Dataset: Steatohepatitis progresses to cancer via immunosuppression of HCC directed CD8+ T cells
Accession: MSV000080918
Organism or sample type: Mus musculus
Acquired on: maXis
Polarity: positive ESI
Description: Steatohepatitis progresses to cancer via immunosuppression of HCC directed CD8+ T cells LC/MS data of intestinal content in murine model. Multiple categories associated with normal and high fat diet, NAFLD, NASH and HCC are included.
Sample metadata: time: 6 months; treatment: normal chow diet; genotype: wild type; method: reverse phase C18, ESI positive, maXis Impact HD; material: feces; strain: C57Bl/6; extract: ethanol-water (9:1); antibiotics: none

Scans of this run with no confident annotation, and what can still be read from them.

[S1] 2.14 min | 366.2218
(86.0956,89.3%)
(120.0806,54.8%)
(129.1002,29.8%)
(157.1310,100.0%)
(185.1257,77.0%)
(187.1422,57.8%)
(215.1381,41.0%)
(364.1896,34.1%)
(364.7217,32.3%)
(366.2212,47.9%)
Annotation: Low-mass fragments fit 120.0806 C8H10N+, 86.0956 C5H12N+. Formula: undetermined. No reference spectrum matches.

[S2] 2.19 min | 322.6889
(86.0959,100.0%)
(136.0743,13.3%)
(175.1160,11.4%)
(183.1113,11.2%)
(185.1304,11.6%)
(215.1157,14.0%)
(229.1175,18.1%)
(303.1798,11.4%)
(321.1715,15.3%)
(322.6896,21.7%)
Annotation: Low-mass fragments fit 86.0959 C5H12N+. Formula: undetermined. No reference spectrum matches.

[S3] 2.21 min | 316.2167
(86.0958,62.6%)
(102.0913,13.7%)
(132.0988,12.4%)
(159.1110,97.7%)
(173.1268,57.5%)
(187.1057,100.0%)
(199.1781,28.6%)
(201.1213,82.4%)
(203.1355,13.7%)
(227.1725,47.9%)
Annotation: Low-mass fragments fit 102.0913 C5H12NO+, 86.0958 C5H12N+. Formula: undetermined. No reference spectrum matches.

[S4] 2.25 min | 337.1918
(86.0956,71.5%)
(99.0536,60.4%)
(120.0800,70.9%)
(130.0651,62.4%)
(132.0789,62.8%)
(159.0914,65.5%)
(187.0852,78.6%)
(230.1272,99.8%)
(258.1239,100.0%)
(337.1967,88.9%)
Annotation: Low-mass fragments fit 120.0800 C8H10N+, 86.0956 C5H12N+. Formula: undetermined. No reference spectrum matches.

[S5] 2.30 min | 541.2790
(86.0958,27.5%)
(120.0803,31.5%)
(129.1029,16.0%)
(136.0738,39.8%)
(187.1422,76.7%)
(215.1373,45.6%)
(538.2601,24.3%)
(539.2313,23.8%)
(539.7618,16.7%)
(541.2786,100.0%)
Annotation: Low-mass fragments fit 120.0803 C8H10N+, 86.0958 C5H12N+. Formula: undetermined. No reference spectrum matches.

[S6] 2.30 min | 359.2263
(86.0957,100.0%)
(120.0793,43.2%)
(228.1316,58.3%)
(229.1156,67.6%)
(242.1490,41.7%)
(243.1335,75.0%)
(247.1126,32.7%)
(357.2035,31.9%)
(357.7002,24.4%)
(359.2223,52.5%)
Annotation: Low-mass fragments fit 120.0793 C8H10N+, 86.0957 C5H12N+. Formula: undetermined. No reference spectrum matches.

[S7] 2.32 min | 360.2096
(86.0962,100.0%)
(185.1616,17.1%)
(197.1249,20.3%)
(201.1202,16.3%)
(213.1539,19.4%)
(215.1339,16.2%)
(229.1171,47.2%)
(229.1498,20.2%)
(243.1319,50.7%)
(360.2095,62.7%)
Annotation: Likely formula C16H29N3O6 ([M+H]+, ion C16H30N3O6+).
Peaks: m/z 360.2095 C16H30N3O6+ precursor; m/z 243.1319 C11H19N2O4+; m/z 229.1171 C10H17N2O4+; m/z 201.1202 C9H17N2O3+; m/z 86.0962 C5H12N+

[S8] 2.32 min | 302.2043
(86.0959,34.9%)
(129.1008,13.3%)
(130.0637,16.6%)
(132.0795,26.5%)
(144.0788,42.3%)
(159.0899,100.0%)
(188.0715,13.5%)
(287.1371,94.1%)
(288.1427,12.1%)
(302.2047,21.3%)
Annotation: Likely formula C14H27N3O4 ([M+H]+, ion C14H28N3O4+). A better scan would help confirm this.
Peaks: m/z 302.2047 C14H28N3O4+ precursor; m/z 159.0899 C10H11N2+; m/z 144.0788 C10H10N+; m/z 132.0795 C9H10N+; m/z 130.0637 C9H8N+; m/z 129.1008 C6H13N2O+; m/z 86.0959 C5H12N+
Structure candidates for C14H27N3O4 [M+H]+, most likely first: Gly-Leu-Ile, CCC(C)C(NC(=O)C(CC(C)C)NC(=O)CN)C(=O)O 0.06; Gly-Leu-Leu, CC(C)CC(NC(=O)C(CC(C)C)NC(=O)CN)C(=O)O 0.04; CC(C)CC(N)C(=O)NCC(=O)NC(CC(C)C)C(=O)O 0.04; Gly-Ile-Leu, CCC(C)C(NC(=O)CN)C(=O)NC(CC(C)C)C(=O)O 0.03; Gly-Ile-Ile, CCC(C)C(NC(=O)C(NC(=O)CN)C(C)CC)C(=O)O 0.03; not listed 0.80

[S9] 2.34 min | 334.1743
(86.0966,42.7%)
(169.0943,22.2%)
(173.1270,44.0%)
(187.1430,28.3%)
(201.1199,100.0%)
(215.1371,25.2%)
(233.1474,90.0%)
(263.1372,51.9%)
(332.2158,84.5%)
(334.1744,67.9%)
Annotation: Best ion formula, uncertain: C17H24N3O4+. A better scan would help confirm this.

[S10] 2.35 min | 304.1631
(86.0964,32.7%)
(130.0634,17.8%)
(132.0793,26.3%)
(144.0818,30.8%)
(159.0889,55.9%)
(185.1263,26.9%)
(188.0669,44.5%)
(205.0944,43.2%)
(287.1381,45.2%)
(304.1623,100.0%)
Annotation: Composition C16H22N3O3+; not identified further.
Peaks: m/z 304.1623 C16H22N3O3+ precursor; m/z 287.1381 C16H19N2O3+ (NH3 lost); m/z 205.0944 C11H13N2O2+ (C5H9NO lost); m/z 185.1263 C9H17N2O2+; m/z 132.0793 C9H10N+; m/z 130.0634 C9H8N+; m/z 86.0964 C5H12N+

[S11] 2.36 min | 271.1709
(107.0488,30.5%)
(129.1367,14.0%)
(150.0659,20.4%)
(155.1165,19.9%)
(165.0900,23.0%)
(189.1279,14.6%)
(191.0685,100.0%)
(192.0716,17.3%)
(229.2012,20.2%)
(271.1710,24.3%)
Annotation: Low-mass fragments fit 129.1367 C7H17N2+. Formula: undetermined. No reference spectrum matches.

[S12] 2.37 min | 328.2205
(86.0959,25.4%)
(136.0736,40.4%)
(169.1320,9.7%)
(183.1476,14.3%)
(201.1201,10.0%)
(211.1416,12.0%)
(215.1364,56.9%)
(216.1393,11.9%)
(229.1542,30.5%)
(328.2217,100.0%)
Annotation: Tentatively Ile-Pro-Val, CCC(C)C(N)C(=O)N1CCCC1C(=O)NC(C(=O)O)C(C)C or a related isomer (C16H29N3O4, [M+H]+).
Peaks: m/z 328.2217 C16H30N3O4+ precursor; m/z 229.1542 C11H21N2O3+ (C5H9NO lost); m/z 215.1364 C10H19N2O3+; m/z 211.1416 C11H19N2O2+; m/z 201.1201 C9H17N2O3+; m/z 183.1476 C10H19N2O+; m/z 169.1320 C9H17N2O+; m/z 136.0736 C8H10NO+; m/z 86.0959 C5H12N+
Structure candidates for C16H29N3O4 [M+H]+, most likely first: CCC(C)C(NC(=O)C1CCCN1C(=O)C(N)C(C)C)C(=O)O 0.24; Diprotin B, CC(C)CC(NC(=O)C1CCCN1C(=O)C(N)C(C)C)C(=O)O 0.17; Ile-Pro-Val, CCC(C)C(N)C(=O)N1CCCC1C(=O)NC(C(=O)O)C(C)C 0.07; not listed 0.52

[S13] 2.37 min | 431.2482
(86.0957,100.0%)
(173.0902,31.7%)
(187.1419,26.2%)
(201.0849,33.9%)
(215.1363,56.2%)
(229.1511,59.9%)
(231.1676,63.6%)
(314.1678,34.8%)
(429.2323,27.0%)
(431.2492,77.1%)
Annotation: Best ion formula, uncertain: C19H35N4O7+.
Peaks: m/z 431.2492 C19H35N4O7+ precursor; m/z 314.1678 C14H24N3O5+; m/z 231.1676 C11H23N2O3+; m/z 229.1511 C11H21N2O3+; m/z 215.1363 C10H19N2O3+; m/z 201.0849 C8H13N2O4+; m/z 187.1419 C9H19N2O2+; m/z 173.0902 C7H13N2O3+; m/z 86.0957 C5H12N+

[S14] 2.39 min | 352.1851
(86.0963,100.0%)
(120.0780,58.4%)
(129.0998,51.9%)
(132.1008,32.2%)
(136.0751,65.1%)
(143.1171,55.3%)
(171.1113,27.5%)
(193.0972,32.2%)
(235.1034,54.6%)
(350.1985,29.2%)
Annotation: Best ion formula, uncertain: C17H26N3O5+.
Peaks: m/z 171.1113 C8H15N2O2+; m/z 143.1171 C7H15N2O+; m/z 136.0751 C8H10NO+; m/z 132.1008 C6H14NO2+; m/z 86.0963 C5H12N+
Structure candidates for C17H25N3O5 [M+H]+, most likely first: Gly-Leu-Tyr, CC(C)CC(NC(=O)CN)C(=O)NC(Cc1ccc(O)cc1)C(=O)O 0.15; Gly-Tyr-Leu, CC(C)CC(NC(=O)C(Cc1ccc(O)cc1)NC(=O)CN)C(=O)O 0.09; Leu-Gly-Tyr, CC(C)CC(N)C(=O)NCC(=O)NC(Cc1ccc(O)cc1)C(=O)O 0.06; Tyr-Gly-Ile, CCC(C)C(NC(=O)CNC(=O)C(N)Cc1ccc(O)cc1)C(=O)O 0.05; Gly-Tyr-Ile, CCC(C)C(NC(=O)C(Cc1ccc(O)cc1)NC(=O)CN)C(=O)O 0.05; not listed 0.60

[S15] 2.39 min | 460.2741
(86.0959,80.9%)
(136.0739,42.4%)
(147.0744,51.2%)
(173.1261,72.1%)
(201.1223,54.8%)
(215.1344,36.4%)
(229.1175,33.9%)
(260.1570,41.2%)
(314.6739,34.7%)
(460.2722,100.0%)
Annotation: Likely formula C20H37N5O7 ([M+H]+, ion C20H38N5O7+). A better scan would help confirm this.
Peaks: m/z 460.2722 C20H38N5O7+ precursor; m/z 260.1570 C11H22N3O4+; m/z 229.1175 C10H17N2O4+; m/z 201.1223 C9H17N2O3+; m/z 173.1261 C8H17N2O2+; m/z 147.0744 C5H11N2O3+; m/z 136.0739 C8H10NO+; m/z 86.0959 C5H12N+

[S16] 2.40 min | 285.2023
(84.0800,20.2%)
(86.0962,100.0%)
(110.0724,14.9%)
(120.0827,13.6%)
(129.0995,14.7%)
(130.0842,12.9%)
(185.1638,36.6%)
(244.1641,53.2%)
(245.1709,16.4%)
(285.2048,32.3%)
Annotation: Low-mass fragments fit 84.0800 C5H10N+. Formula: undetermined. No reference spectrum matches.

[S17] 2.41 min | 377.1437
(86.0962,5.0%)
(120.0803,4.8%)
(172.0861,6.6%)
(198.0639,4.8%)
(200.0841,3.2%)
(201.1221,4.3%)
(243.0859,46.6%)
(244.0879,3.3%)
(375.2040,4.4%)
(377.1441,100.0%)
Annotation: [M+H]+ of C17H20N4O6; best candidate, uncertain: Riboflavin, Cc1cc2nc3c(=O)[nH]c(=O)nc-3n(CC(O)C(O)C(O)CO)c2cc1C. Likely class: Pteridines and derivatives.
Peaks: m/z 377.1441 C17H21N4O6+ precursor; m/z 201.1221 C9H17N2O3+; m/z 198.0639 C11H8N3O+; m/z 172.0861 C10H10N3+; m/z 120.0803 C8H10N+; m/z 86.0962 C5H12N+
Structure candidates for C17H20N4O6 [M+H]+, most likely first: Riboflavin, Cc1cc2nc3c(=O)[nH]c(=O)nc-3n(CC(O)C(O)C(O)CO)c2cc1C 0.62; Cc1cc2nc(-c3nnco3)c(=O)n(CC(O)C(O)C(O)CO)c2cc1C 0.14; Cc1cc2nc3[nH]c(=O)n(CC(O)C(O)C(O)CO)c(=O)c3nc2cc1C 0.08; Cc1cccc2c1nc1c(=O)n(C)c(=O)nc-1n2CC(O)C(O)C(O)CO 0.07; not listed 0.09

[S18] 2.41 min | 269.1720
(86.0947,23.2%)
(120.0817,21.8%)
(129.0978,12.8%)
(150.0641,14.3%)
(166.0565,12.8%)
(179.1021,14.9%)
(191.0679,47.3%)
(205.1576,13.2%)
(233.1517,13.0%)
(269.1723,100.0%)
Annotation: Low-mass fragments fit 86.0947 C5H12N+. Formula: undetermined. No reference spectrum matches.

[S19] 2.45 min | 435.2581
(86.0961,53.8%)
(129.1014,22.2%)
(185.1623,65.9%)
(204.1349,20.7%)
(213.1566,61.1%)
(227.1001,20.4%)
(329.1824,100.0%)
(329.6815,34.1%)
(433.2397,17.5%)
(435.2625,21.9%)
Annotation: Low-mass fragments fit 86.0961 C5H12N+. Formula: undetermined. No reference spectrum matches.

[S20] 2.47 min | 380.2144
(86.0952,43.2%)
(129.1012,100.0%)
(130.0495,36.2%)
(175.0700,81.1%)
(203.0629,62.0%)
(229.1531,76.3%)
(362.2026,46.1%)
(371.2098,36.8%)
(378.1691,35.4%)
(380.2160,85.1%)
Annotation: Losses from the precursor: H2O to 362.2026. Low-mass fragments fit 130.0495 C5H8NO3+, 86.0952 C5H12N+. Formula candidates: C19H30N3O5+ (score 0.13, explains 63%); C17H31N3NaO5+ (score 0.09, explains 66%). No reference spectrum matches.

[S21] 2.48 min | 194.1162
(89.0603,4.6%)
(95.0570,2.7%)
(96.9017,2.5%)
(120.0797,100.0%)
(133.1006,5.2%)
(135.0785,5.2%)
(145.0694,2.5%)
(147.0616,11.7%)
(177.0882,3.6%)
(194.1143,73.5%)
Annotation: [M+H]+ of C11H15NO2, probably Ethyl L-phenylalanate, CCOC(=O)C(N)Cc1ccccc1.
Peaks: m/z 194.1143 C11H16NO2+ precursor; m/z 135.0785 C9H11O+ (C2H5NO lost); m/z 133.1006 C10H13+ (CH3NO2 lost); m/z 120.0797 C8H10N+ phenylalanine immonium
Structure candidates for C11H15NO2 [M+H]+, most likely first: Ethyl L-phenylalanate, CCOC(=O)C(N)Cc1ccccc1 0.77; not listed 0.23

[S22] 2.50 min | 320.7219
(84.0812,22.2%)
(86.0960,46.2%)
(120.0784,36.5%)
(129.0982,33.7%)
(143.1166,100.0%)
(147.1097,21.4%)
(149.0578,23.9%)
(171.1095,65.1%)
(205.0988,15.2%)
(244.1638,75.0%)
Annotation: Low-mass fragments fit 86.0960 C5H12N+. Formula: undetermined. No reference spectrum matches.

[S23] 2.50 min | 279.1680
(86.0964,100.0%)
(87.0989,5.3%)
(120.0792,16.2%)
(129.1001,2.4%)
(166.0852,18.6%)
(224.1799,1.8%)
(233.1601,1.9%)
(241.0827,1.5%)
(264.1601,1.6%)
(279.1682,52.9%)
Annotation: [M+H]+ of C15H22N2O3; probably H-Ile-Phe, CCC(C)C(N)C(=O)NC(Cc1ccccc1)C(=O)O or a near isomer.
Peaks: m/z 279.1682 C15H23N2O3+ precursor; m/z 166.0852 C9H12NO2+; m/z 120.0792 C8H10N+; m/z 86.0964 C5H12N+
Structure candidates for C15H22N2O3 [M+H]+, most likely first: H-Ile-Phe, CCC(C)C(N)C(=O)NC(Cc1ccccc1)C(=O)O 0.35; H-Leu-Phe-OH, CC(C)CC(N)C(=O)NC(Cc1ccccc1)C(=O)O 0.22; not listed 0.43

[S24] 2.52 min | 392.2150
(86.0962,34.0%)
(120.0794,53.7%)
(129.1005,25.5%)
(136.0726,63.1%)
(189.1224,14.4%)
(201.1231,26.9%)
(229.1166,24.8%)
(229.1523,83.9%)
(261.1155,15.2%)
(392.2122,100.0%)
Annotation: Likely formula C20H29N3O5 ([M+H]+, ion C20H30N3O5+). A better scan would help confirm this.
Peaks: m/z 392.2122 C20H30N3O5+ precursor; m/z 229.1523 C11H21N2O3+; m/z 229.1166 C10H17N2O4+; m/z 201.1231 C12H15N3+•; m/z 189.1224 C8H17N2O3+; m/z 129.1005 C6H13N2O+; m/z 120.0794 C8H10N+; m/z 86.0962 C5H12N+
Structure candidates for C20H29N3O5 [M+H]+, most likely first: Tyr-Pro-Ile, CCC(C)C(NC(=O)C1CCCN1C(=O)C(N)Cc1ccc(O)cc1)C(=O)O 0.17; Tyr-Pro-Leu, CC(C)CC(NC(=O)C1CCCN1C(=O)C(N)Cc1ccc(O)cc1)C(=O)O 0.05; Leu-Tyr-Pro, CC(C)CC(N)C(=O)NC(Cc1ccc(O)cc1)C(=O)N1CCCC1C(=O)O 0.04; Tyr-Leu-Pro, CC(C)CC(NC(=O)C(N)Cc1ccc(O)cc1)C(=O)N1CCCC1C(=O)O 0.03; Ile-Tyr-Pro, CCC(C)C(N)C(=O)NC(Cc1ccc(O)cc1)C(=O)N1CCCC1C(=O)O 0.03; not listed 0.68

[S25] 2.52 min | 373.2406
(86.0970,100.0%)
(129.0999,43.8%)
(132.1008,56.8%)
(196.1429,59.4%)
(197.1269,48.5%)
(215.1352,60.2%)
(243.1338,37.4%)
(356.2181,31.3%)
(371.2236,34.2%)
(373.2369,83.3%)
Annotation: Formula: undetermined. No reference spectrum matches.

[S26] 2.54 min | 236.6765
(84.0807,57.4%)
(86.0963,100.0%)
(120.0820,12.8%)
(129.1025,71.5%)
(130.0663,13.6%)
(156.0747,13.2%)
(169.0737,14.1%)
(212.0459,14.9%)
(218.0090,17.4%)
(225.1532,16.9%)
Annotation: Formula: undetermined. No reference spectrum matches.

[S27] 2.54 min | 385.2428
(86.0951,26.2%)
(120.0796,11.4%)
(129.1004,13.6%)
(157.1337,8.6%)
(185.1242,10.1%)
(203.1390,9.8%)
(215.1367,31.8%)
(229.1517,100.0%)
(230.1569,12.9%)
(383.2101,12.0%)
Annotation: Likely formula C18H32N4O5 ([M+H]+, ion C18H33N4O5+).
Peaks: m/z 229.1517 C11H21N2O3+; m/z 215.1367 C10H19N2O3+; m/z 129.1004 C6H13N2O+; m/z 120.0796 C8H10N+; m/z 86.0951 C5H12N+

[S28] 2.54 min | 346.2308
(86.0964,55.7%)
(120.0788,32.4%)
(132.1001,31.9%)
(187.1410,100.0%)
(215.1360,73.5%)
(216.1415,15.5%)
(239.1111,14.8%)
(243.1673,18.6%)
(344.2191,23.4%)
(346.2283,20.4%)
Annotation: Likely formula C16H31N3O5 ([M+H]+, ion C16H32N3O5+). A better scan would help confirm this.
Peaks: m/z 346.2283 C16H32N3O5+ precursor; m/z 243.1673 C12H23N2O3+; m/z 215.1360 C10H19N2O3+; m/z 132.1001 C6H14NO2+; m/z 120.0788 C8H10N+; m/z 86.0964 C5H12N+

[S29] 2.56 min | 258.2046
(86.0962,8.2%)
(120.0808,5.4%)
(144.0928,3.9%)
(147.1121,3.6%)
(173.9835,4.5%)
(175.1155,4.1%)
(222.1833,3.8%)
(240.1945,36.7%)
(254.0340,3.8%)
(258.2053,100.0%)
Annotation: Likely formula C14H27NO3 ([M+H]+, ion C14H28NO3+).
Peaks: m/z 258.2053 C14H28NO3+ precursor; m/z 240.1945 C14H26NO2+ (H2O lost); m/z 222.1833 C14H24NO+ (2 H2O lost); m/z 144.0928 C11H12+•; m/z 120.0808 C8H10N+; m/z 86.0962 C5H12N+

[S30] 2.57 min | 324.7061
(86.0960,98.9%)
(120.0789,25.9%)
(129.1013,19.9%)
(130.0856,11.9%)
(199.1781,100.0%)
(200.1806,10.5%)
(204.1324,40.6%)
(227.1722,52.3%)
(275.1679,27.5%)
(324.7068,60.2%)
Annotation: Low-mass fragments fit 86.0960 C5H12N+. Formula: undetermined. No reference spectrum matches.
